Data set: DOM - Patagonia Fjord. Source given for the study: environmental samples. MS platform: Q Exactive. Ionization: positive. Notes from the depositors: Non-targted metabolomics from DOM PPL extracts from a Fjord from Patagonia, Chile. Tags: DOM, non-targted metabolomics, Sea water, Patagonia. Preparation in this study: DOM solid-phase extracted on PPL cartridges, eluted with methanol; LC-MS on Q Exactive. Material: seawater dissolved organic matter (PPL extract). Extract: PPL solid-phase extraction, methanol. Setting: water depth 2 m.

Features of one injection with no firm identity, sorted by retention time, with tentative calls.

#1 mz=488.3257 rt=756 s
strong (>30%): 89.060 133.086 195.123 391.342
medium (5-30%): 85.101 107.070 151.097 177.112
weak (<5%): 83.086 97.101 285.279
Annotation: [M+NH4]+ of C22H46O8S; probably CCCCCCCCCCCCCCOCCOCCOCCOCCOS(=O)(=O)O or a near isomer. Likely class: Organic sulfuric acids and derivatives.
Peak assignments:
- 83.086: C6H11+
- 85.101: C6H13+
- 89.060: C4H9O2+
- 107.070: C4H11O3+
- 133.086: C6H13O3+
- 151.097: C6H15O4+
- 177.112: C8H17O4+
- 195.123: C8H19O5+
- 285.279: C18H37O2+
- 391.342: C22H47O5+ (H3NO3S lost)
Possible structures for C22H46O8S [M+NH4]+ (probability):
- 0.74 CCCCCCCCCCCCCCOCCOCCOCCOCCOS(=O)(=O)O
- 0.26 none of these

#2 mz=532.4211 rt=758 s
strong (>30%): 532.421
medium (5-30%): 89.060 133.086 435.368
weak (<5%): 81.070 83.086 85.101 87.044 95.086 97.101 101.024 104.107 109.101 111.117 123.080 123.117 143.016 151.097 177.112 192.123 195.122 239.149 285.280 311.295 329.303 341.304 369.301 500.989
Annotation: Ion formula probably C29H58NO7+.
Peak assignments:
- 81.070: C6H9+
- 83.086: C6H11+
- 85.101: C6H13+
- 87.044: C4H7O2+
- 95.086: C7H11+
- 97.101: C7H13+
- 104.107: C5H14NO+
- 109.101: C8H13+
- 111.117: C8H15+
- 123.117: C9H15+
- 151.097: C6H15O4+
- 192.123: C8H18NO4+
- 239.149: C10H23O6+
- 285.280: C18H37O2+
- 311.295: C20H39O2+
- 341.304: C21H41O3+ (C8H17NO4 lost)
- 369.301: C22H41O4+ (C7H17NO3 lost)
- 435.368: C24H51O6+ (C5H7NO lost)
- 532.421: precursor

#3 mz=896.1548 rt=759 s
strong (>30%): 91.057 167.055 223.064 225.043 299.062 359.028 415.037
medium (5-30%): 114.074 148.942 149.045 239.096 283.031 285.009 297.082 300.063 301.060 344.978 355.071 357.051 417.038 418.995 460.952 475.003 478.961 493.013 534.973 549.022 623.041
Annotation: Reads as siloxane background ion.
